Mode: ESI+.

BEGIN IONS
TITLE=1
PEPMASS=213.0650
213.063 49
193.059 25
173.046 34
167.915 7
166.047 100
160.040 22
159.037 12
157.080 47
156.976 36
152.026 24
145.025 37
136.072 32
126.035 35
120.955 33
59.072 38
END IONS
[M+H]+ of C10H7F3N2, probably 1-[2-(trifluoromethyl)phenyl]imidazole, FC(F)(F)c1ccccc1-n1ccnc1. Much of the strong signal is not assigned to this ion. Observed at 0.7 min.

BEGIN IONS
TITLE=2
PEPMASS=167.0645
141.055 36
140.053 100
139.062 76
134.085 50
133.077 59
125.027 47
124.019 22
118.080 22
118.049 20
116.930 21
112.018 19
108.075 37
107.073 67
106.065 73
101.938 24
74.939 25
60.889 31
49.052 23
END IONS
Tentatively Ethionamide, CCc1cc(C(N)=S)ccn1 (C8H10N2S, [M+H]+). Much of the strong signal is not assigned to this ion. Observed at 1.5 min.

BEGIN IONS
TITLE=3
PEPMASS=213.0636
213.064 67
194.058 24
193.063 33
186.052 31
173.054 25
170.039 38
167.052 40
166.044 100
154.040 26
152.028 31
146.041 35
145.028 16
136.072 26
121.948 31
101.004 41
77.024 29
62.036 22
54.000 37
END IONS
Tentative composition C10H8F3N2+. Much of the strong signal is not assigned to this ion. Observed at 2.2 min.

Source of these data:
Acquired on: maXis
Preparation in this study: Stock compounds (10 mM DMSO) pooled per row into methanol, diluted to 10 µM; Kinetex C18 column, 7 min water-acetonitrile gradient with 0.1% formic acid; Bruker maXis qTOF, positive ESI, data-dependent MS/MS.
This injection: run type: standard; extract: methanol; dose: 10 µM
Data set: NIH Pharmacologically Active Library
